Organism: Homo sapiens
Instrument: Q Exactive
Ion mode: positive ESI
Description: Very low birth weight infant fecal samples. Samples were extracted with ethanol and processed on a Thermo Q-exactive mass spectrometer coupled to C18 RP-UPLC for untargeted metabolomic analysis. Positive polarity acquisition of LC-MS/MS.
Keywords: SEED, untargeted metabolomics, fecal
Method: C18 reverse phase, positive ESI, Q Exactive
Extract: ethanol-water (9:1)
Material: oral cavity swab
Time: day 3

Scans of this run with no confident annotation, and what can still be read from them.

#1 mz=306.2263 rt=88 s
strong (>30%): 72.081 95.049 [C6H7O+] 153.091 [C9H13O2+ (loss of C6H19NO3)] 207.138 [C13H19O2+ (loss of C2H13NO3)] 225.149 [C13H21O3+ (loss of C2H11NO2)]
medium (5-30%): 70.065 83.049 [C5H7O+] 85.029 [C4H5O2+] 86.096 99.044 [C5H7O2+] 101.060 [C5H9O2+] 103.039 [C4H7O3+] 109.065 [C7H9O+ (loss of C8H23NO4)] 116.071 125.096 [C8H13O+ (loss of C7H19NO4)] 127.039 [C6H7O3+ (loss of C9H25NO2)] 141.091 [C8H13O2+ (loss of C7H19NO3)] 149.096 [C10H13O+ (loss of C5H19NO4)] 171.102 171.149 226.152 243.159 [C13H23O4+ (loss of C2H9NO)]
-> Tentative composition C15H32NO5+. Estimated probability 0.69.

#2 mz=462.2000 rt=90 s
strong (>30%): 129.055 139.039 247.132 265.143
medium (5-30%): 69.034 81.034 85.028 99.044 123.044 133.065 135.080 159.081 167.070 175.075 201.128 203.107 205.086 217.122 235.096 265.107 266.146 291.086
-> By mass alone: 85.028 C4H5O2+, 81.034 C5H5O+, 69.034 C4H5O+.

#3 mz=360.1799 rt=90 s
strong (>30%): 72.081 143.118 163.075 [C10H11O2+ (loss of C10H15NO3)] 171.113 181.049 [C9H9O4+ (loss of C11H17NO)] 189.123
medium (5-30%): 85.029 [C4H5O2+] 86.096 87.044 [C4H7O2+] 105.034 [C7H5O+] 118.086 123.044 [C7H7O2+] 127.039 [C6H7O3+] 139.039 [C7H7O3+] 144.121 149.060 [C9H9O2+] 158.081 [C7H12NO3+] 166.086 [C9H12NO2+ (loss of C11H14O3)] 172.116 175.107 190.127 242.150
-> The ion is C20H26NO5+. A better scan would help confirm this. Estimated probability 0.94.

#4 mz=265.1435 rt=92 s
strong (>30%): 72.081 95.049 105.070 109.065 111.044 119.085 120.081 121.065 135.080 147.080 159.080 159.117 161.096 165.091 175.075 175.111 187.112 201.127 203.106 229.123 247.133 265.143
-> Neutral losses: H2O to 247.133, 2 H2O to 229.123, CH2O2 + H2O to 201.127, C6H10O4 to 119.085. By mass alone: 159.117 C12H15+, 120.081 C8H10N+, 119.085 C9H11+, 105.070 C8H9+, 72.081 C4H10N+.

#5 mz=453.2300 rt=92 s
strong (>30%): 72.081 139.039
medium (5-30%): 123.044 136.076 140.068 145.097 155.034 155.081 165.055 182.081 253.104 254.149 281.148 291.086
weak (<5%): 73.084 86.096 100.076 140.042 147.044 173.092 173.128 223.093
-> By mass alone: 145.097 C6H13N2O2+, 136.076 C8H10NO+, 72.081 C4H10N+.

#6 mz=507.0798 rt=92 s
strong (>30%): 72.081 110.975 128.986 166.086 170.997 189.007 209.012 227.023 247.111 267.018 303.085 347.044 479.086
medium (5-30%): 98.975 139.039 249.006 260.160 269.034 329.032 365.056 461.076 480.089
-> Likely metal adduct ion. Estimated probability 0.75.

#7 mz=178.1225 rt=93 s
strong (>30%): 119.049 [C8H7O+ (loss of C3H9N)] 178.123 [C11H16NO+ precursor]
medium (5-30%): 58.066 [C3H8N+ (loss of C8H8O)] 73.029 91.054 [C7H7+ (loss of C4H9NO)]
weak (<5%): 59.073 71.049 89.060 105.033 [C7H5O+ (loss of C4H11N)] 105.070 107.049 119.085 [C9H11+ (loss of C2H5NO)] 120.052 121.065 128.951 133.101 [C10H13+ (loss of CH3NO)] 135.080 135.946 137.096 146.961 149.012 161.096 [C11H13O+ (loss of NH3)]
-> C11H16NO+; most likely C11H16NO as [M]+. No structure assigned. Estimated probability 0.82.
Possible structures for C11H16NO [M]+ (probability): 0.51 trimethyl(phenacyl)azanium, C[N+](C)(C)CC(=O)c1ccccc1 | 0.49 not listed

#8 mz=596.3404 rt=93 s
strong (>30%): 70.065 [C4H8N+] 183.149 [C10H19N2O+] 187.108 [C8H15N2O3+] 211.144 [C11H19N2O2+] 282.181 [C14H24N3O3+] 410.240 [C19H32N5O5+ (loss of C8H14N2O3)]
medium (5-30%): 84.044 [C4H6NO+] 86.096 [C5H12N+] 90.055 [C3H8NO2+] 101.071 [C4H9N2O+] 184.152 185.128 [C9H17N2O2+] 200.102 [C8H14N3O3+] 208.108 [C10H14N3O2+] 209.092 [C10H13N2O3+] 212.148 297.156 299.207 [C14H27N4O3+] 382.246 392.229 411.242 596.342 [C27H46N7O8+ precursor]
-> Tentative composition C27H46N7O8+. Estimated probability 0.53.
Possible structures for C27H45N7O8 [M+H]+ (probability): 0.21 CCC(C)C(NC(=O)C1CCCN1)C(=O)NC(CC(=O)O)C(=O)N1CCCC1C(=O)NCC(=O)NC(C(N)=O)C(C)C | 0.79 not listed

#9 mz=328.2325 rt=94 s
strong (>30%): 89.060 [C4H9O2+] 133.086 [C6H13O3+ (loss of C8H21NO4)] 283.175 [C12H27O7+ (loss of C2H7N)]
medium (5-30%): 177.112 [C8H17O4+ (loss of C6H17NO3)] 284.178 328.232 [C14H34NO7+ precursor]
weak (<5%): 90.063 134.089 178.116 195.123 239.149 [C10H23O6+ (loss of C4H11NO)]
-> Tentatively CCOCCOCCOCCOCCOCCOCCO (C14H30O7, [M+NH4]+). Likely class: Organooxygen compounds. Estimated probability 0.63.
Possible structures for C14H30O7 [M+NH4]+ (probability): 0.63 CCOCCOCCOCCOCCOCCOCCO | 0.37 not listed

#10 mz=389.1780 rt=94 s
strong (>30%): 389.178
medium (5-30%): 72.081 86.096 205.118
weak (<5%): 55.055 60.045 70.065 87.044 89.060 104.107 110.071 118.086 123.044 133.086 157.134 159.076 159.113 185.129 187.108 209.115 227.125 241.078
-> Neutral losses: C6H10O5 to 227.125, C6H12O6 to 209.115. By mass alone: 159.076 C6H11N2O3+, 118.086 C5H12NO2+, 104.107 C5H14NO+, 89.060 C4H9O2+, 87.044 C4H7O2+, 86.096 C5H12N+, 72.081 C4H10N+, 70.065 C4H8N+, 60.045 C2H6NO+, 55.055 C4H7+. Ranked ion formulas (unconfirmed): C14H25N6O7+ (score 0.09, explains 100%).

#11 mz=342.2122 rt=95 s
strong (>30%): 89.060 [C4H9O2+] 103.039 [C4H7O3+] 105.034 [C7H5O+] 133.086 [C6H13O3+] 163.075 [C10H11O2+ (loss of C4H21NO6)] 181.050 [C9H9O4+ (loss of C5H23NO4)] 297.154 [C12H25O8+ (loss of C2H7N)]
medium (5-30%): 70.065 72.081 85.028 [C4H5O2+] 86.097 87.044 [C4H7O2+] 127.039 [C6H7O3+] 131.070 [C6H11O3+] 147.065 [C6H11O4+ (loss of C8H21NO4)] 175.097 [C8H15O4+ (loss of C6H17NO4)] 177.112 [C8H17O4+ (loss of C6H15NO4)] 191.091 251.148 [C11H23O6+ (loss of C3H9NO2)] 269.160 [C11H25O7+ (loss of C3H7NO)] 279.144 [C12H23O7+ (loss of C2H9NO)] 298.158
-> C14H32NO8+; most likely C14H28O8 as [M+NH4]+. No structure assigned. Estimated probability 0.87.
Possible structures for C14H28O8 [M+NH4]+ (probability): 0.12 CCOC(=O)COCCOCCOCCOCCOCCO | 0.88 not listed

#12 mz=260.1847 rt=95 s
strong (>30%): 81.070 [C6H9+ (loss of C7H17NO4)] 86.097 95.049 [C6H7O+ (loss of C7H19NO3)] 95.085 [C7H11+ (loss of C6H15NO4)] 97.065 [C6H9O+ (loss of C7H17NO3)] 99.044 [C5H7O2+ (loss of C8H19NO2)] 101.060 [C5H9O2+ (loss of C8H17NO2)] 109.065 [C7H9O+ (loss of C6H17NO3)] 111.080 [C7H11O+ (loss of C6H15NO3)] 123.081 [C8H11O+ (loss of C5H15NO3)] 125.060 [C7H9O2+ (loss of C6H17NO2)] 129.055 [C6H9O3+ (loss of C7H17NO)] 137.060 [C8H9O2+ (loss of C5H17NO2)] 139.075 [C8H11O2+ (loss of C5H15NO2)] 140.107 151.075 165.091 [C10H13O2+ (loss of C3H13NO2)] 167.070 207.102 225.112 241.039 260.186 [C13H26NO4+ precursor]
-> The ion is C13H26NO4+. A better scan would help confirm this. Estimated probability 0.94.

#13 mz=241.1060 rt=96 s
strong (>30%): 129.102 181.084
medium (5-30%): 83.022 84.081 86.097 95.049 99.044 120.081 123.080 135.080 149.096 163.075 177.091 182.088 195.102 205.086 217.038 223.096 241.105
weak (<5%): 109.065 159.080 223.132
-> Neutral losses: H2O to 223.096, CH2O2 to 195.102, C2H4O2 to 181.084, CH2O2 + H2O to 177.091. By mass alone: 149.096 C10H13O+, 120.081 C8H10N+, 86.097 C5H12N+, 84.081 C5H10N+.

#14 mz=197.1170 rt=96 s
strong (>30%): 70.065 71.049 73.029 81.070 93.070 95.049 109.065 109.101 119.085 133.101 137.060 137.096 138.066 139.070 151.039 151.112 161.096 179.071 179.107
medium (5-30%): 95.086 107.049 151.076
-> Neutral losses: H2O to 179.107, 2 H2O to 161.096, C2H4O2 to 137.096, CH2O2 + H2O to 133.101. By mass alone: 133.101 C10H13+, 119.085 C9H11+, 109.101 C8H13+, 95.086 C7H11+, 93.070 C7H9+, 81.070 C6H9+, 73.029 C3H5O2+, 71.049 C4H7O+.

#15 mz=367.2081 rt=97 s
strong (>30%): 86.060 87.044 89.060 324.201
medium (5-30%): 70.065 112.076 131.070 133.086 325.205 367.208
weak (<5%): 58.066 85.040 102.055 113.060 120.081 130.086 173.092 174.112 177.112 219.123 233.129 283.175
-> Neutral losses: HNCO to 324.201. By mass alone: 89.060 C4H9O2+, 87.044 C4H7O2+, 86.060 C4H8NO+, 70.065 C4H8N+.

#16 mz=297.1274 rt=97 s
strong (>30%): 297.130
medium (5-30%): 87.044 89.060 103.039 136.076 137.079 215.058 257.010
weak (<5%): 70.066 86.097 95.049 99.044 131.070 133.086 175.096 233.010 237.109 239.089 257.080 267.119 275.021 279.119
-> By mass alone: 131.070 C6H11O3+, 103.039 C4H7O3+, 89.060 C4H9O2+, 87.044 C4H7O2+, 86.097 C5H12N+, 70.066 C4H8N+. Ranked ion formulas (unconfirmed): C10H21N2O8+ (score 0.14, explains 70%).

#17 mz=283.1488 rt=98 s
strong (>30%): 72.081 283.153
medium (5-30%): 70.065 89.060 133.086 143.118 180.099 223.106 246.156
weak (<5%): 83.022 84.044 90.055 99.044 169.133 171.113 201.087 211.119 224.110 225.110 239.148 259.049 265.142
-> By mass alone: 90.055 C3H8NO2+, 89.060 C4H9O2+, 84.044 C4H6NO+, 72.081 C4H10N+, 70.065 C4H8N+. Ranked ion formulas (unconfirmed): C10H23N2O7+ (score 0.10, explains 75%).

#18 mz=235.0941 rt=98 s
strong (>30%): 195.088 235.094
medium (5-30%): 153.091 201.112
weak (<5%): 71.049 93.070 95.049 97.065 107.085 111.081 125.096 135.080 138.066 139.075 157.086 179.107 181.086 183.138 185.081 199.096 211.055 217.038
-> Tentative composition C11H16NaO4+. A better scan would help confirm this.

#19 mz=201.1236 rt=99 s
strong (>30%): 95.086 [C7H11+ (loss of C2H6N2O3)] 140.107 [C8H14NO+ (loss of CH3NO2)] 158.118 [C8H16NO2+ (loss of HNCO)]
medium (5-30%): 56.050 [C3H6N+ (loss of C6H11NO3)] 97.065 [C6H9O+ (loss of C3H8N2O2)] 97.101 [C7H13+ (loss of C2H4N2O3)] 123.080 [C8H11O+ (loss of CH6N2O2)] 141.110 156.138
weak (<5%): 55.055 [C4H7+ (loss of C5H10N2O3)] 69.070 71.049 81.070 [C6H9+ (loss of C3H8N2O3)] 96.089 99.044 99.080 112.112 122.096 [C8H12N+ (loss of CH5NO3)] 128.951 159.121 166.086 169.013
-> The ion is C9H17N2O3+. A better scan would help confirm this. Estimated probability 0.98.

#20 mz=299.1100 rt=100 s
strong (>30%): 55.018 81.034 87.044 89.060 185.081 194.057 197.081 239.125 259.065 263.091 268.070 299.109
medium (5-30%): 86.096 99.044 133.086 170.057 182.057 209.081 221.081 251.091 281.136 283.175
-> By mass alone: 89.060 C4H9O2+, 87.044 C4H7O2+, 86.096 C5H12N+, 81.034 C5H5O+, 55.018 C3H3O+.

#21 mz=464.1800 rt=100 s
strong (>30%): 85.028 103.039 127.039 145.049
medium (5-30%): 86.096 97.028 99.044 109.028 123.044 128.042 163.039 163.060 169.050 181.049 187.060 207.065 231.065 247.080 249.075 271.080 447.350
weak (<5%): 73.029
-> By mass alone: 103.039 C4H7O3+, 86.096 C5H12N+, 85.028 C4H5O2+.

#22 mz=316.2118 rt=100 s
strong (>30%): 102.091 [C5H12NO+] 149.060 [C9H9O2+ (loss of C7H21NO3)] 316.211 [C16H30NO5+ precursor]
medium (5-30%): 62.060 [C2H8NO+] 81.034 [C5H5O+] 81.070 [C6H9+] 105.033 [C7H5O+] 115.039 [C5H7O3+] 123.117 [C9H15+ (loss of C7H15NO5)] 167.070 [C9H11O3+ (loss of C7H19NO2)] 170.057 178.062 182.057 185.081 [C9H13O4+ (loss of C7H17NO)] 194.057 197.081 209.081 221.081 251.091 255.120 263.091 281.101
-> C16H30NO5+; most likely C16H29NO5 as [M+H]+. No structure assigned. A better scan would help confirm this. Estimated probability 0.91.
Possible structures for C16H29NO5 [M+H]+ (probability): 0.40 COC(=O)CCC(=O)OCCN1C(C)(C)CC(O)CC1(C)C | 0.04 C=C(CC(=O)OC)OOCCN1C(C)(C)CC(O)CC1(C)C | 0.56 not listed
